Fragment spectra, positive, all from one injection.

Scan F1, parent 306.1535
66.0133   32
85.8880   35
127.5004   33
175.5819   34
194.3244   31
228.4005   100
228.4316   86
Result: Ion formula probably C12H21N5NaO3+. This scan alone may not settle the call. Some main peaks are unassigned, so the spectrum may be mixed. tR 16.7 min. Collision energy 50.

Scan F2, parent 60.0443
42.0337   11 (C2H4N+ (loss of H2O))
42.2758   2
43.0178   41 (C2H3O+ (loss of NH3))
60.0443   100 (C2H6NO+ precursor)
Result: Tentatively Acetamide, CC(N)=O or a related isomer (C2H5NO, [M+H]+). Class: Carboximidic acids and derivatives. tR 16.7 min. Collision energy 50.
Chance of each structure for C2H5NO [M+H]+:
- Acetamide, CC(N)=O: 0.48
- other: 0.52

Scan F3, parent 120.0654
42.0337   4
56.0494   66 (C3H6N+ (loss of CH2O2 + H2O))
57.0335   5 (C3H5O+ (loss of CH5NO2))
74.0600   75 (C3H8NO+ (loss of CH2O2))
77.0383   6
84.0443   6 (C4H6NO+ (loss of 2 H2O))
91.0541   9
93.0697   18
102.0546   14 (C4H8NO2+ (loss of H2O))
103.0541   100
Result: The ion is C4H10NO3+. Class: Carboxylic acids and derivatives. tR 16.7 min. Collision energy 50.

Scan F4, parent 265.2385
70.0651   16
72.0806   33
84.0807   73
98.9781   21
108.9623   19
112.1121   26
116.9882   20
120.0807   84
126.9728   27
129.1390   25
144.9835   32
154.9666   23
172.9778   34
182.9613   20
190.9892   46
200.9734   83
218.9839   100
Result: Ion formula probably C15H29N4+. This scan alone may not settle the call. Some main peaks are unassigned, so the spectrum may be mixed. The spectrum may be mixed. tR 16.7 min. Collision energy 50.

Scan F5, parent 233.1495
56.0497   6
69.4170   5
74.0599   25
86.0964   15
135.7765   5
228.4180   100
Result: C10H21N2O4+; most likely C10H20N2O4 as [M+H]+. No structure assigned. Some main peaks are unassigned, so the spectrum may be mixed. tR 16.7 min. Collision energy 50.

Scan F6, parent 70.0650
41.0384   1 (C3H5+ (loss of CH3N))
43.0540   1 (C3H7+ (loss of HCN))
68.0495   1
70.0650   100 (C4H8N+ precursor)
Result: The ion is C4H8N+. tR 16.7 min. Collision energy 50.

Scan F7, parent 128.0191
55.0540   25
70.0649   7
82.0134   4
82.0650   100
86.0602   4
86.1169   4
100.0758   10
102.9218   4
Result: No confident match or formula. tR 16.7 min. Collision energy 50.

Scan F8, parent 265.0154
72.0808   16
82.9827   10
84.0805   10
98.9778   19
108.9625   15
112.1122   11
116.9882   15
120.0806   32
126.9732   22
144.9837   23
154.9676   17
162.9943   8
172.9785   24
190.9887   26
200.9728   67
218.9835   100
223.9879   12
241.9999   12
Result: Reads as inorganic or metal-containing ion. tR 16.7 min. Collision energy 50.

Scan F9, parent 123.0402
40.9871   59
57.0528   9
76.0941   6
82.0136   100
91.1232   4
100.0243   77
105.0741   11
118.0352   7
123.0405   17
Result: Reads as magnesium adduct ion (MgC4H7N2O+). tR 16.7 min. Collision energy 50.

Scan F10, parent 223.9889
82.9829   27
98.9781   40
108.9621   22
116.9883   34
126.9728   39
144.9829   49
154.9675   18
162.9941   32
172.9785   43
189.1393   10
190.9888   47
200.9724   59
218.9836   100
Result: Reads as inorganic or metal-containing ion. tR 16.7 min. Collision energy 50.

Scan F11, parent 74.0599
43.2426   4
46.0651   7 (C2H8N+ (loss of CO))
56.0494   86 (C3H6N+ (loss of H2O))
57.0333   43 (C3H5O+ (loss of NH3))
59.8969   5
63.1907   4
74.0600   100 (C3H8NO+ precursor)
Result: C3H8NO+; most likely C3H7NO as [M+H]+. No structure assigned. tR 16.7 min. Collision energy 50.
Chance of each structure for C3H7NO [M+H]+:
- Aminoacetone, CC(=O)CN: 0.39
- Propanamide, CCC(N)=O: 0.09
- 2-aminoprop-2-en-1-ol, C=C(N)CO: 0.03
- other: 0.49

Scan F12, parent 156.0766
42.2121   11
42.7260   9
43.8229   10
46.9123   10
46.9502   9
57.2238   10
110.0710   100 (C5H8N3+ (loss of CH2O2))
Result: The ion is C6H10N3O2+. May be an in-source fragment. tR 16.7 min. Collision energy 50.

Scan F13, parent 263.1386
70.0650   100 (C4H8N+)
70.7478   6
75.1040   5
116.4872   5
228.4267   11
Result: C14H19N2O3+; most likely C14H18N2O3 as [M+H]+. No structure assigned. This scan alone may not settle the call. tR 16.7 min. Collision energy 50.
Chance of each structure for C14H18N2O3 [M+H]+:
- Prolylyphenylalanine, O=C(O)C(Cc1ccccc1)NC(=O)C1CCCN1: 0.29
- other: 0.71

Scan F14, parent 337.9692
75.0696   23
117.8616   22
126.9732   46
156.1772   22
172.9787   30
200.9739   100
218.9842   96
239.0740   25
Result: Reads as inorganic or metal-containing ion. tR 16.7 min. Collision energy 50.

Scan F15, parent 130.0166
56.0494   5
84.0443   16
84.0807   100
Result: Not annotated. The spectrum may be mixed. tR 16.7 min. Collision energy 50.

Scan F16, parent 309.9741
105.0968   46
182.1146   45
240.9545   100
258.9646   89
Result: Reads as inorganic or metal-containing ion. This scan alone may not settle the call. tR 16.7 min. Collision energy 50.

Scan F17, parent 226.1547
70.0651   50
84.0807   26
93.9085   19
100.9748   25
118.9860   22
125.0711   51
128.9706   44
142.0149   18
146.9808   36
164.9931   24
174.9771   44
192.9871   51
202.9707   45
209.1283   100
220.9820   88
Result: C11H20N3O2+; most likely C11H19N3O2 as [M+H]+. No structure assigned. Some main peaks are unassigned, so the spectrum may be mixed. The spectrum may be mixed. tR 16.7 min. Collision energy 50.

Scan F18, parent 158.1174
56.0495   47 (C3H6N+)
83.1119   41
83.1185   34
112.1120   100 (C7H14N+ (loss of CH2O2))
122.9101   34
158.1177   44 (C8H16NO2+ precursor)
Result: C8H16NO2+; most likely C8H15NO2 as [M+H]+. No structure assigned. Class: Carboxylic acids and derivatives. tR 16.7 min. Collision energy 50.

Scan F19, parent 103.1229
44.4518   7
49.2938   7
77.0382   9
81.5246   8
86.0963   100 (C5H12N+ (loss of NH3))
95.6388   8
97.5761   9
Result: [M+H]+ of C5H14N2, probably Cadaverine, NCCCCCN. Class: Organonitrogen compounds. tR 16.8 min. Collision energy 50.
Chance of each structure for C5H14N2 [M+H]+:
- Cadaverine, NCCCCCN: 0.86
- other: 0.14

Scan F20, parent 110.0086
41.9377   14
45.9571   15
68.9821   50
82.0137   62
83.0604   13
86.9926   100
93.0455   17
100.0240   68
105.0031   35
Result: Reads as magnesium adduct ion (MgC3H4NO2+). tR 16.8 min. Collision energy 50.

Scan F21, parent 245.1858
69.0702   5 (C5H9+)
70.0651   14 (C4H8N+)
73.6245   4
86.0963   100 (C5H12N+)
123.3447   4
219.4635   4
228.4040   13
228.4350   8
Result: Tentatively H-Leu-Ile-OH, CCC(C)C(NC(=O)C(N)CC(C)C)C(=O)O or a related isomer (C12H24N2O3, [M+H]+). Class: Carboxylic acids and derivatives. tR 16.8 min. Collision energy 50.

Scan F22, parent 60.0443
42.0337   12 (C2H4N+ (loss of H2O))
43.0177   41 (C2H3O+ (loss of NH3))
47.0251   3
60.0443   100 (C2H6NO+ precursor)
Result: The ion is C2H6NO+. tR 16.8 min. Collision energy 50.

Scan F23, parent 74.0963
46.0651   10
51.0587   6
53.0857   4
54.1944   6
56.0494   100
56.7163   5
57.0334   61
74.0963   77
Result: C4H12N+; most likely C4H11N as [M+H]+. No structure assigned. The spectrum may be mixed. tR 16.8 min. Collision energy 50.

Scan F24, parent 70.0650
41.0385   1 (C3H5+ (loss of CH3N))
43.0541   1 (C3H7+ (loss of HCN))
68.0495   1
70.0650   100 (C4H8N+ precursor)
Result: The ion is C4H8N+. tR 16.8 min. Collision energy 50.

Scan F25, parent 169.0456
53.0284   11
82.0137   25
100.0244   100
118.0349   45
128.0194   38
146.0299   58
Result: Reads as magnesium adduct ion (MgC5H9N2O3+). tR 16.8 min. Collision energy 50.

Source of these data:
MS platform: Thermo Orbitrap Exploris 240
Run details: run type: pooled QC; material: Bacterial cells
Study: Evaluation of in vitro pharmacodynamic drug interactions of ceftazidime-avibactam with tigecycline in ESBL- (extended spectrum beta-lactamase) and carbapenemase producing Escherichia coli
